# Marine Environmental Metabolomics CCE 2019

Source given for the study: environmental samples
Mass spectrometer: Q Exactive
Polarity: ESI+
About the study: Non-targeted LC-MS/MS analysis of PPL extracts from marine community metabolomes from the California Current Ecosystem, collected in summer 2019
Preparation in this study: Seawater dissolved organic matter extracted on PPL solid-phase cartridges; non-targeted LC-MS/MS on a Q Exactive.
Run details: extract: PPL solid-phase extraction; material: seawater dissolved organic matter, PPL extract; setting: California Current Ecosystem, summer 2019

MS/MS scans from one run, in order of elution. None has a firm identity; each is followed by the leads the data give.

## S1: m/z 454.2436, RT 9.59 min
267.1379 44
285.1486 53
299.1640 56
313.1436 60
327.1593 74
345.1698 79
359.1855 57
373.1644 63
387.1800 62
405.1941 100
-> Likely formula C23H32O8 ([M+NH4]+, ion C23H36NO8+).

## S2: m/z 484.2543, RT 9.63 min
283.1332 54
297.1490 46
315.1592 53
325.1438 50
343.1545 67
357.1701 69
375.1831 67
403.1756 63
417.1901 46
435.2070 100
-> Likely formula C24H34O9 ([M+NH4]+, ion C24H38NO9+).
Peak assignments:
357.1701 = C21H25O5+
403.1756 = C22H27O7+

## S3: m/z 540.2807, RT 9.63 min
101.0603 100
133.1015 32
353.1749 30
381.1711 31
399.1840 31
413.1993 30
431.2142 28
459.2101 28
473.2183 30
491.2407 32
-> Tentative composition C27H42NO10+.
Peak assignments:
101.0603 = C5H9O2+
133.1015 = C10H13+
459.2101 = C21H33NO10+•
473.2183 = C26H33O8+

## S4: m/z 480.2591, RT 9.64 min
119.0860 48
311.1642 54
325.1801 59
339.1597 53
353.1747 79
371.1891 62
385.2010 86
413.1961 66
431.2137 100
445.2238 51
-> Ion formula C25H38NO8+; adduct and structure open.
Peak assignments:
119.0860 = C9H11+
353.1747 = C22H25O4+
385.2010 = C23H29O5+
413.1961 = C24H29O6+
445.2238 = C25H33O7+

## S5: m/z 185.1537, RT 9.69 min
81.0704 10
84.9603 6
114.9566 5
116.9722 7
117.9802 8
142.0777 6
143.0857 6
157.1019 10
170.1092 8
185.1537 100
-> Likely formula C11H20O2 ([M+H]+, ion C11H21O2+).

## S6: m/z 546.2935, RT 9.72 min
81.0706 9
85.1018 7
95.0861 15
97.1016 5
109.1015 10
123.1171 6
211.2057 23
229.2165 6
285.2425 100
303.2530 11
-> Tentatively the lipid SQMG 14:0 (C23H44O11S, [M+NH4]+).
Peak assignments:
81.0706 = C6H9+
85.1018 = C6H13+
95.0861 = C7H11+
97.1016 = C7H13+
109.1015 = C8H13+
123.1171 = C9H15+
211.2057 = C14H27O+
229.2165 = C14H29O2+
285.2425 = C17H33O3+
303.2530 = C17H35O4+

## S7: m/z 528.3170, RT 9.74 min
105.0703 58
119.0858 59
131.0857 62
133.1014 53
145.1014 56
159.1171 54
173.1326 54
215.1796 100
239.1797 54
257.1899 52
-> Tentative composition C27H46NO9+.
Peak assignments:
105.0703 = C8H9+
119.0858 = C9H11+
131.0857 = C10H11+
133.1014 = C10H13+
145.1014 = C11H13+
159.1171 = C12H15+
173.1326 = C13H17+
215.1796 = C16H23+
239.1797 = C18H23+
257.1899 = C18H25O+

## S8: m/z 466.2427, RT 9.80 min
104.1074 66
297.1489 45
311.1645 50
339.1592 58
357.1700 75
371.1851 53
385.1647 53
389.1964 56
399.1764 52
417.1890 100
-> Ion formula C24H36NO8+; adduct and structure open.
Peak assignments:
339.1592 = C21H23O4+
357.1700 = C21H25O5+
385.1647 = C22H25O6+
389.1964 = C22H29O6+

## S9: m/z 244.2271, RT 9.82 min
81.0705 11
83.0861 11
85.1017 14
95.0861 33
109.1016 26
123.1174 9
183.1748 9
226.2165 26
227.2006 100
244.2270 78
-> Tentatively N-lauroylethanolamine, CCCCCCCCCCCC(=O)NCCO or a related isomer (C14H29NO2, [M+H]+). Likely class: Organonitrogen compounds.
Possible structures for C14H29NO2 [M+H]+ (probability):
N-lauroylethanolamine, CCCCCCCCCCCC(=O)NCCO (0.50)
N-(3-hydroxypropyl)undecanamide, CCCCCCCCCCC(=O)NCCCO (0.11)
2-aminoethyl dodecanoate, CCCCCCCCCCCC(=O)OCCN (0.05)
not listed (0.34)
Peak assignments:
81.0705 = C6H9+
83.0861 = C6H11+
85.1017 = C6H13+
95.0861 = C7H11+
109.1016 = C8H13+
123.1174 = C9H15+
183.1748 = C12H23O+
226.2165 = C14H28NO+
227.2006 = C14H27O2+
244.2270 = C14H30NO2+ precursor

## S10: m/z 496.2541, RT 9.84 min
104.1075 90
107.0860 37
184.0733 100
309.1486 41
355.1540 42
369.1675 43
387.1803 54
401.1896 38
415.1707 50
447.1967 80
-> By mass alone: 107.0860 C8H11+, 104.1075 C5H14NO+. Possible markers: 104.1075 (choline).

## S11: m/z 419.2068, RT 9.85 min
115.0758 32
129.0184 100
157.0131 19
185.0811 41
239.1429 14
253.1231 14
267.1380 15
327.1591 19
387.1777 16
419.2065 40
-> Tentative composition C23H31O7+. A better scan would help confirm this.
Possible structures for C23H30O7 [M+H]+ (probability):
CCOC1CC(C(=O)OC)C2(C)CCC3C(=O)OC(c4ccoc4)CC3(C)C2C1=O (0.16)
not listed (0.84)
Peak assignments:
115.0758 = C6H11O2+
129.0184 = C5H5O4+
157.0131 = C6H5O5+
185.0811 = C9H13O4+
239.1429 = C17H19O+
253.1231 = C17H17O2+
267.1380 = C18H19O2+
327.1591 = C20H23O4+
419.2065 = C23H31O7+ precursor

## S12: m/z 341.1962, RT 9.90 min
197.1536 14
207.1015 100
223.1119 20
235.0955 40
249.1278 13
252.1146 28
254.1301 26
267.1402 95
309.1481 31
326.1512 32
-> Ion formula C18H29O6+; adduct and structure open. A better scan would help confirm this.

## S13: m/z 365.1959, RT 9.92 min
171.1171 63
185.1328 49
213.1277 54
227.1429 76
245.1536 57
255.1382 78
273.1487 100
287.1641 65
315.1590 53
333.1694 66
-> Likely formula C20H28O6 ([M+H]+, ion C20H29O6+).
Peak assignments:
171.1171 = C13H15+
185.1328 = C14H17+
213.1277 = C15H17O+
227.1429 = C16H19O+
245.1536 = C16H21O2+
255.1382 = C17H19O2+
273.1487 = C17H21O3+

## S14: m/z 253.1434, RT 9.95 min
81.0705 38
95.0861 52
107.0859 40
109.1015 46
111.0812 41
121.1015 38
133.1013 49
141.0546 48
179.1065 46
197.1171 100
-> Likely formula C14H20O4 ([M+H]+, ion C14H21O4+).
Peak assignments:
81.0705 = C6H9+
95.0861 = C7H11+
107.0859 = C8H11+
109.1015 = C8H13+
111.0812 = C7H11O+
121.1015 = C9H13+
133.1013 = C10H13+
141.0546 = C7H9O3+
179.1065 = C11H15O2+
197.1171 = C11H17O3+

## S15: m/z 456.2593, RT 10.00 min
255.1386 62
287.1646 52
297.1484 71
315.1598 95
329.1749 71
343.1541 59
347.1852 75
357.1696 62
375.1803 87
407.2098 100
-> Likely formula C23H34O8 ([M+NH4]+, ion C23H38NO8+).
Peak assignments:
329.1749 = C20H25O4+
343.1541 = C20H23O5+
357.1696 = C21H25O5+
375.1803 = C21H27O6+

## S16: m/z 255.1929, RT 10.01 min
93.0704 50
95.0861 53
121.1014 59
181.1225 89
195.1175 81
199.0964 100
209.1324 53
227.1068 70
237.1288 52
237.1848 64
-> Tentative composition C13H28NaO3+. This ion alone may not settle the call.

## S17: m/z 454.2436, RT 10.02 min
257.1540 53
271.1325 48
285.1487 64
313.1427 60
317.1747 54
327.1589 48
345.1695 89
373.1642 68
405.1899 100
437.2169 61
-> Likely formula C23H32O8 ([M+NH4]+, ion C23H36NO8+).
Peak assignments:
257.1540 = C17H21O2+
317.1747 = C19H25O4+
437.2169 = C23H33O8+

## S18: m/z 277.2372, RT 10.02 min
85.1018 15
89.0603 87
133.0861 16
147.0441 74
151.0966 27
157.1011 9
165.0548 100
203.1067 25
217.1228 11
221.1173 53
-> Ion formula C15H33O4+; adduct and structure open.

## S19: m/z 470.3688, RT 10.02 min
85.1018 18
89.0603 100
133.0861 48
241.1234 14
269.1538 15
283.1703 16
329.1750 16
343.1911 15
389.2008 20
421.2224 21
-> Tentative composition C23H52NO8+.
Peak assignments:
85.1018 = C6H13+
89.0603 = C4H9O2+
133.0861 = C6H13O3+

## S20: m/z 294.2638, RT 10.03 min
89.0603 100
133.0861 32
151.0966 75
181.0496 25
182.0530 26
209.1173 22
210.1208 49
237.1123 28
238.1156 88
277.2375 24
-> Likely formula C15H32O4 ([M+NH4]+, ion C15H36NO4+).

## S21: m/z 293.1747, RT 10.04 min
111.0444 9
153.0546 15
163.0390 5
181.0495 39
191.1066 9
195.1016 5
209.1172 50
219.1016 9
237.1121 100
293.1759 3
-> Likely formula C17H24O4 ([M+H]+, ion C17H25O4+).
Peak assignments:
111.0444 = C6H7O2+
153.0546 = C8H9O3+
163.0390 = C9H7O3+
181.0495 = C9H9O4+
191.1066 = C12H15O2+
195.1016 = C11H15O3+
209.1172 = C12H17O3+
219.1016 = C13H15O3+
237.1121 = C13H17O4+
293.1759 = C17H25O4+ precursor

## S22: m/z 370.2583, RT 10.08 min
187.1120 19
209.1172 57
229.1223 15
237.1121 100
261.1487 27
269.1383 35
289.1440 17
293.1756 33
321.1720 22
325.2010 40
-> Likely formula C20H32O5 ([M+NH4]+, ion C20H36NO5+).
Peak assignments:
187.1120 = C13H15O+
209.1172 = C12H17O3+
269.1383 = C14H21O5+
293.1756 = C17H25O4+
325.2010 = C18H29O5+

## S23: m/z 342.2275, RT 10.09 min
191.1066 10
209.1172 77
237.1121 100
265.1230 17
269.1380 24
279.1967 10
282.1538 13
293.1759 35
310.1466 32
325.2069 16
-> Ion formula C18H32NO5+; adduct and structure open. A better scan would help confirm this.

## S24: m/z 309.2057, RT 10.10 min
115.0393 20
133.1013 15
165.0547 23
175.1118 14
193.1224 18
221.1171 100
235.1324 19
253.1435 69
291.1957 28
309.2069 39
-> Likely formula C18H28O4 ([M+H]+, ion C18H29O4+).
Peak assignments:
115.0393 = C5H7O3+
133.1013 = C10H13+
165.0547 = C9H9O3+
175.1118 = C12H15O+
193.1224 = C12H17O2+
221.1171 = C13H17O3+
253.1435 = C14H21O4+
291.1957 = C18H27O3+
309.2069 = C18H29O4+ precursor

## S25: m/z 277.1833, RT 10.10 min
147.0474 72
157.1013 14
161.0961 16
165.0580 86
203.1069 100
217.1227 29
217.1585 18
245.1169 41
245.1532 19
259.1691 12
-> Unassigned.

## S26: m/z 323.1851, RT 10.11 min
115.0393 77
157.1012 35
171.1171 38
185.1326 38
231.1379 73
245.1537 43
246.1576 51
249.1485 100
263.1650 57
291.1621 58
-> Precursor loses C2H4O2 to 263.1650. By mass alone: 171.1171 C13H15+, 157.1012 C12H13+, 115.0393 C5H7O3+.

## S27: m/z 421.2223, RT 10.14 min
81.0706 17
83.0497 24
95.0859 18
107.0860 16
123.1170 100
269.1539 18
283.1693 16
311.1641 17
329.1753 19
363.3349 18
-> Likely formula C23H32O7 ([M+H]+, ion C23H33O7+).
Peak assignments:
81.0706 = C6H9+
83.0497 = C5H7O+
95.0859 = C7H11+
107.0860 = C8H11+
123.1170 = C9H15+
269.1539 = C18H21O2+
283.1693 = C19H23O2+
329.1753 = C20H25O4+

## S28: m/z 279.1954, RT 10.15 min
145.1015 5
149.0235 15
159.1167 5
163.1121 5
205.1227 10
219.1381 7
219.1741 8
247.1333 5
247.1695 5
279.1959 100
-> Ion formula C17H27O3+; adduct and structure open.
Peak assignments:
145.1015 = C11H13+
159.1167 = C12H15+
163.1121 = C11H15O+
205.1227 = C13H17O2+
219.1381 = C14H19O2+
219.1741 = C15H23O+
247.1695 = C16H23O2+
279.1959 = C17H27O3+ precursor

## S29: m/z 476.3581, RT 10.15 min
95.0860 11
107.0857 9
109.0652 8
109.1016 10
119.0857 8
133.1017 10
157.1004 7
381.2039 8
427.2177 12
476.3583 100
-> Tentative composition C25H50NO7+. A better scan would help confirm this.
Possible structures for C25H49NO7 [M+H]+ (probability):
CCCCCCCCCCCCCCC(=O)OCC(O)COC(OCC[N+](C)(C)C)C(=O)[O-] (0.17)
not listed (0.83)
Peak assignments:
95.0860 = C7H11+
107.0857 = C8H11+
109.0652 = C7H9O+
109.1016 = C8H13+
119.0857 = C9H11+
133.1017 = C10H13+
476.3583 = C25H50NO7+ precursor

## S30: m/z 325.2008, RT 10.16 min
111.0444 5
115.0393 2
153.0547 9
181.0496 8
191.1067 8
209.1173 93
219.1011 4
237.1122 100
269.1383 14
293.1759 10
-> Likely formula C18H28O5 ([M+H]+, ion C18H29O5+).
Peak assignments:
111.0444 = C6H7O2+
153.0547 = C8H9O3+
181.0496 = C9H9O4+
191.1067 = C12H15O2+
209.1173 = C12H17O3+
237.1122 = C13H17O4+
269.1383 = C14H21O5+
293.1759 = C17H25O4+
